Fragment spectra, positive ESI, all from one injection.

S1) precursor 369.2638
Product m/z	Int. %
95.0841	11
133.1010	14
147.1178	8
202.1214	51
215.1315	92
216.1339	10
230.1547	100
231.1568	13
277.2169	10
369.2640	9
Tentative composition C21H37O5+. Some main peaks are unassigned, so the spectrum may be mixed. tR 395 s.

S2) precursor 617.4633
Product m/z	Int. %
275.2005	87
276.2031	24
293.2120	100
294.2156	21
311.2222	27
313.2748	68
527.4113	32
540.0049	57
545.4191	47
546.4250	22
Unknown. tR 400 s.

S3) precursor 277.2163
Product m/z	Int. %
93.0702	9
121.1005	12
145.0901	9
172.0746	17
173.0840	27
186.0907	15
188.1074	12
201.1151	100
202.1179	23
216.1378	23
Tentative composition C18H29O2+. Some main peaks are unassigned, so the spectrum may be mixed. tR 350 s.

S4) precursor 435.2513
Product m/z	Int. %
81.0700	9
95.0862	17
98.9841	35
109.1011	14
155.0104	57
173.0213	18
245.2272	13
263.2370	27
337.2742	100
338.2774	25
A weak lead: LPA 18:2, C21H39O7P, [M+H]+. (p = 0.58). tR 427 s.
Assigned peaks: 337.2742 C21H37O3+ loss of H3PO4; 263.2370 C18H31O+; 245.2272 C18H29+; 173.0213 C3H10O6P+; 155.0104 C3H8O5P+; 109.1011 C8H13+; 98.9841 H4O4P+; 95.0862 C7H11+; 81.0700 C6H9+

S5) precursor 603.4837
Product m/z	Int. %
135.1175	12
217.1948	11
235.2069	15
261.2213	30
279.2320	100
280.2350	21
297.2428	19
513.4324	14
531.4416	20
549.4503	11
Ion C34H67O8+, likely [M+H]+ of C34H66O8; structure open. (p = 0.77). tR 428 s.
Assigned peaks: 549.4503 C34H61O5+ loss of 3 H2O; 531.4416 C34H59O4+ loss of H8O4; 297.2428 C18H33O3+; 279.2320 C18H31O2+; 261.2213 C18H29O+; 217.1948 C16H25+; 135.1175 C10H15+

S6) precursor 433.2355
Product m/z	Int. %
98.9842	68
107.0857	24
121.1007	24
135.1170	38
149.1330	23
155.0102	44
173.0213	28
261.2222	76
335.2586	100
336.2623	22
Ion C21H38O7P+, likely [M+H]+ of C21H37O7P; structure open. Class: Glycerophospholipids. (p = 0.89). tR 405 s.
Assigned peaks: 335.2586 C21H35O3+ loss of H3PO4; 261.2222 C18H29O+; 173.0213 C3H10O6P+; 155.0102 C3H8O5P+; 149.1330 C11H17+; 135.1170 C10H15+; 121.1007 C9H13+; 107.0857 C8H11+; 98.9842 H4O4P+

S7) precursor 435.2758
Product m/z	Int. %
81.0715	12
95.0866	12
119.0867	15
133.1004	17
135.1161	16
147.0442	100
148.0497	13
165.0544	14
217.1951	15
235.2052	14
Tentative composition C25H39O6+. Another ion of the same compound would help confirm this. (p = 0.63). tR 392 s.
Assigned peaks: 235.2052 C16H27O+; 217.1951 C16H25+; 165.0544 C9H9O3+; 147.0442 C9H7O2+; 135.1161 C10H15+; 133.1004 C10H13+

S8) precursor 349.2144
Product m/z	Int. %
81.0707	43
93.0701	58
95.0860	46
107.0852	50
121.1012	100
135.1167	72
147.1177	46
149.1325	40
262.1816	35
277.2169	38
Tentative composition C19H34KO3+. Another ion of the same compound would help confirm this. (p = 0.72). tR 349 s.
Assigned peaks: 277.2169 C18H29O2+ loss of CH5KO; 149.1325 C11H17+; 147.1177 C11H15+; 135.1167 C10H15+; 121.1012 C9H13+; 107.0852 C8H11+; 95.0860 C7H11+; 93.0701 C7H9+; 81.0707 C6H9+

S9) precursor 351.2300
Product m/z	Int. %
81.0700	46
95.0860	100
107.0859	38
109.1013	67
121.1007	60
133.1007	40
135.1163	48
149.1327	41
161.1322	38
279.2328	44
Fragments with one fitting formula: 161.1322 C12H17+, 149.1327 C11H17+, 135.1163 C10H15+, 133.1007 C10H13+, 121.1007 C9H13+, 109.1013 C8H13+, 107.0859 C8H11+, 95.0860 C7H11+, 81.0700 C6H9+. tR 363 s.

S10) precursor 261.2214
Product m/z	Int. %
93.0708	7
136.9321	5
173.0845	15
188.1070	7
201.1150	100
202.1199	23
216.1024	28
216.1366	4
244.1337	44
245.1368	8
Tentative composition C18H29O+. Some main peaks are unassigned, so the spectrum may be mixed. tR 389 s.

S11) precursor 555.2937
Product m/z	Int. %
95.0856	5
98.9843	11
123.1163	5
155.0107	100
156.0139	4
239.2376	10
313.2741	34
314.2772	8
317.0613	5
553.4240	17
Probably LPI 16:0, C25H49O12P, as [M+H-H2O]+. (p = 0.79). tR 405 s.
Assigned peaks: 313.2741 C19H37O3+; 239.2376 C16H31O+; 155.0107 C3H8O5P+; 123.1163 C9H15+; 98.9843 H4O4P+; 95.0856 C7H11+

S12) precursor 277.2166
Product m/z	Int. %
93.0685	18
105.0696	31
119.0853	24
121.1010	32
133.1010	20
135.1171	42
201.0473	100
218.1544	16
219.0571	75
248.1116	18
The ion is C18H29O2+. Some main peaks are unassigned, so the spectrum may be mixed. tR 333 s.

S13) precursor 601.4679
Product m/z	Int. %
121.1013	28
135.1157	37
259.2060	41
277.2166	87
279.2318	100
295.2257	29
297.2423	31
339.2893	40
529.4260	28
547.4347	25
Ion C34H65O8+, likely [M+H]+ of C34H64O8; structure open. (p = 0.88). tR 419 s.
Assigned peaks: 547.4347 C34H59O5+ loss of 3 H2O; 529.4260 C34H57O4+ loss of H8O4; 339.2893 C21H39O3+; 297.2423 C18H33O3+; 279.2318 C18H31O2+; 277.2166 C18H29O2+; 259.2060 C18H27O+; 121.1013 C9H13+

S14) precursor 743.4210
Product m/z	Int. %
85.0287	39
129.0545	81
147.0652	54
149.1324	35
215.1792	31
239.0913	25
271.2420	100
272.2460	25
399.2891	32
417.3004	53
Ion C38H63O14+, likely [M+H]+ of C38H62O14; structure open. Class: Prenol lipids. (p = 0.77). tR 340 s.
Assigned peaks: 417.3004 C26H41O4+; 399.2891 C26H39O3+; 271.2420 C20H31+; 239.0913 C12H15O5+; 215.1792 C16H23+; 149.1324 C11H17+; 147.0652 C6H11O4+; 129.0545 C6H9O3+; 85.0287 C4H5O2+

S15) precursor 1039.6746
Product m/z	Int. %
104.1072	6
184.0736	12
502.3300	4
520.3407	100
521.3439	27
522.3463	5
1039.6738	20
Tentative composition C52H101N2O14P2+. Some main peaks are unassigned, so the spectrum may be mixed. tR 408 s.

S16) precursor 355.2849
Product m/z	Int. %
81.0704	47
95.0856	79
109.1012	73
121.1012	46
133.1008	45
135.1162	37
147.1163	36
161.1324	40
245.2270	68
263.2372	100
Ion C21H39O4+, likely [M+H]+ of C21H38O4; structure open. (p = 0.95). tR 432 s.
Assigned peaks: 263.2372 C18H31O+ loss of C3H8O3; 245.2270 C18H29+; 161.1324 C12H17+; 147.1163 C11H15+; 135.1162 C10H15+; 133.1008 C10H13+; 121.1012 C9H13+; 109.1012 C8H13+; 95.0856 C7H11+; 81.0704 C6H9+

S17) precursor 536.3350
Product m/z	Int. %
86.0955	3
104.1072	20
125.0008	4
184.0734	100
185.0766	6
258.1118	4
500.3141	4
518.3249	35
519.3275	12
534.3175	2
Ion C26H51NO8P+, likely [M+H]+ of C26H50NO8P; structure open. Class: Glycerophospholipids. (p = 0.81). tR 348 s.
Assigned peaks: 518.3249 C26H49NO7P+ loss of H2O; 500.3141 C26H47NO6P+ loss of 2 H2O; 184.0734 C5H15NO4P+; 125.0008 C2H6O4P+; 104.1072 C5H14NO+

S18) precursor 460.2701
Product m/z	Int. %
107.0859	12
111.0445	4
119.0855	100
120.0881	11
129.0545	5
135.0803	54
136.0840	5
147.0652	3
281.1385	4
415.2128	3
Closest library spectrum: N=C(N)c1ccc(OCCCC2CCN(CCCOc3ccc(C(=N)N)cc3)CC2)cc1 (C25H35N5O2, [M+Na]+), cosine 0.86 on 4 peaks; too weak to name it. Fragments with one fitting formula: 135.0803 C9H11O+, 129.0545 C6H9O3+, 119.0855 C9H11+, 107.0859 C8H11+. tR 377 s.

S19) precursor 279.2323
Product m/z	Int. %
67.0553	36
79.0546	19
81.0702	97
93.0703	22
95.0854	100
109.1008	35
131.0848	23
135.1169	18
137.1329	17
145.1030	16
Probably FA 18:3, C18H30O2, as [M+H]+. (p = 0.82). tR 422 s.
Assigned peaks: 137.1329 C10H17+; 135.1169 C10H15+; 131.0848 C10H11+; 109.1008 C8H13+; 95.0854 C7H11+; 93.0703 C7H9+; 81.0702 C6H9+; 79.0546 C6H7+

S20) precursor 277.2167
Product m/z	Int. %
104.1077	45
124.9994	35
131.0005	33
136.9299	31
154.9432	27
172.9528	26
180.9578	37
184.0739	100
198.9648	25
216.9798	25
Unknown. tR 408 s.

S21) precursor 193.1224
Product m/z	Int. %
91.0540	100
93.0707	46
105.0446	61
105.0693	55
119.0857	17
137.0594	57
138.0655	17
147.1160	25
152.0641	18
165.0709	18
[M+H]+ of C12H16O2; best candidate, uncertain: Senkyunolide A, CCCCC1OC(=O)C2=C1CCC=C2. (p = 0.55). tR 354 s.
Assigned peaks: 147.1160 C11H15+ loss of CH2O2; 137.0594 C8H9O2+ loss of C4H8; 119.0857 C9H11+ loss of C3H6O2; 105.0693 C8H9+ loss of C4H8O2; 93.0707 C7H9+; 91.0540 C7H7+
Structure candidates for C12H16O2 [M+H]+, most likely first: Senkyunolide A, CCCCC1OC(=O)C2=C1CCC=C2: 0.55; 3-butan-2-yl-4,5-dihydro-3H-2-benzofuran-1-one, CCC(C)C1OC(=O)C2=C1CCC=C2: 0.05; other: 0.40

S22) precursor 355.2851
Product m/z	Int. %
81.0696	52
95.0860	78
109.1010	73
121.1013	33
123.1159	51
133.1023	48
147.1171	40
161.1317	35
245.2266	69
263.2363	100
Ion C21H39O4+, likely [M+H]+ of C21H38O4; structure open. (p = 0.94). tR 433 s.
Assigned peaks: 263.2363 C18H31O+ loss of C3H8O3; 245.2266 C18H29+; 161.1317 C12H17+; 147.1171 C11H15+; 121.1013 C9H13+; 109.1010 C8H13+; 95.0860 C7H11+; 81.0696 C6H9+

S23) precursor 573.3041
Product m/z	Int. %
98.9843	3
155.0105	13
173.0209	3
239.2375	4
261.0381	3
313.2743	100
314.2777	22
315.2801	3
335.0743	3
Probably LPI 16:0, C25H49O12P, as [M+H]+. (p = 0.90). tR 403 s.
Assigned peaks: 313.2743 C19H37O3+; 155.0105 C3H8O5P+

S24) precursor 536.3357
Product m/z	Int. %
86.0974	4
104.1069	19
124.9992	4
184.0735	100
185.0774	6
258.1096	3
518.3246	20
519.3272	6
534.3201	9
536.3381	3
Ion C26H51NO8P+, likely [M+H]+ of C26H50NO8P; structure open. Class: Glycerophospholipids. (p = 0.80). tR 351 s.
Assigned peaks: 536.3381 C26H51NO8P+ (precursor); 518.3246 C26H49NO7P+ loss of H2O; 184.0735 C5H15NO4P+; 104.1069 C5H14NO+

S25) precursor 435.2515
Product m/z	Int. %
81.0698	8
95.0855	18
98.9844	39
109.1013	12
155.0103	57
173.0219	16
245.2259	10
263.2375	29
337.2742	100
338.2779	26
A weak lead: LPA 18:2, C21H39O7P, [M+H]+. (p = 0.58). tR 426 s.
Assigned peaks: 337.2742 C21H37O3+ loss of H3PO4; 263.2375 C18H31O+; 245.2259 C18H29+; 173.0219 C3H10O6P+; 155.0103 C3H8O5P+; 109.1013 C8H13+; 98.9844 H4O4P+; 95.0855 C7H11+; 81.0698 C6H9+

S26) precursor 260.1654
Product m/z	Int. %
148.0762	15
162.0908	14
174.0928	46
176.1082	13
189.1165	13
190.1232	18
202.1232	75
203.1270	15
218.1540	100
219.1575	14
Ion C16H22NO2+, likely [M+H]+ of C16H21NO2; structure open. (p = 0.71). tR 400 s.
Assigned peaks: 218.1540 C14H20NO+ loss of C2H2O; 202.1232 C13H16NO+ loss of C3H6O; 190.1232 C12H16NO+ loss of C4H6O; 162.0908 C10H12NO+ loss of C6H10O; 148.0762 C9H10NO+

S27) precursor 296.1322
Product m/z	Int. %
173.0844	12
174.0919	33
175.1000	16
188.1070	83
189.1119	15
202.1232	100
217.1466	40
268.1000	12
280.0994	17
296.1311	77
Ranked ion formulas (unconfirmed): C15H22NO3S+ 0.35. Losses from the precursor: C2H4 to 268.1000. tR 406 s.

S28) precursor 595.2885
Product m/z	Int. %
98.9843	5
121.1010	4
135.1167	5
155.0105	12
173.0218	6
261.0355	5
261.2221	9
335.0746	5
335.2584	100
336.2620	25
Probably LPI 18:3, C27H47O12P, as [M+H]+. (p = 0.78). tR 377 s.
Assigned peaks: 335.2584 C21H35O3+; 335.0746 C9H20O11P+; 261.2221 C18H29O+; 173.0218 C3H10O6P+; 155.0105 C3H8O5P+; 135.1167 C10H15+; 121.1010 C9H13+; 98.9843 H4O4P+

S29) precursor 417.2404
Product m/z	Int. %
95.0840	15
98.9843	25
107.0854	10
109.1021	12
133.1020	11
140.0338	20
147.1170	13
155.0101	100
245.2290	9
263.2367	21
Tentative composition C21H38O6P+. (p = 0.64). tR 425 s.
Assigned peaks: 263.2367 C18H31O+; 155.0101 C3H8O5P+; 147.1170 C11H15+; 133.1020 C10H13+; 109.1021 C8H13+; 107.0854 C8H11+; 98.9843 H4O4P+
Structure candidates for C21H37O6P [M+H]+, most likely first: CPA(18:2(9Z,12Z)/0:0), CCCCCC=CCC=CCCCCCCCC(=O)OCC1COP(=O)(O)O1: 0.43; other: 0.57

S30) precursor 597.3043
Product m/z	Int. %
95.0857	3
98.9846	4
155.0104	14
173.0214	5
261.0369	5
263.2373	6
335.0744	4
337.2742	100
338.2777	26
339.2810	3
A weak lead: LPI 18:2, C27H49O12P, [M+H]+. (p = 0.67). tR 393 s.
Assigned peaks: 337.2742 C21H37O3+; 335.0744 C9H20O11P+; 263.2373 C18H31O+; 261.0369 C6H14O9P+; 173.0214 C3H10O6P+; 155.0104 C3H8O5P+; 98.9846 H4O4P+

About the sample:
Source given for the study: food metagenome
Instrument: maXis
Sample metadata: material: paprika_ground; extract: ethanol-water (19:1); setting: solid material, frozen; method: C18 reverse phase UHPLC, ESI positive, Bruker maXis impact HD; food category: food_source_plant
Data set: GFOP - Food - Beverage - Data set 1
Tags: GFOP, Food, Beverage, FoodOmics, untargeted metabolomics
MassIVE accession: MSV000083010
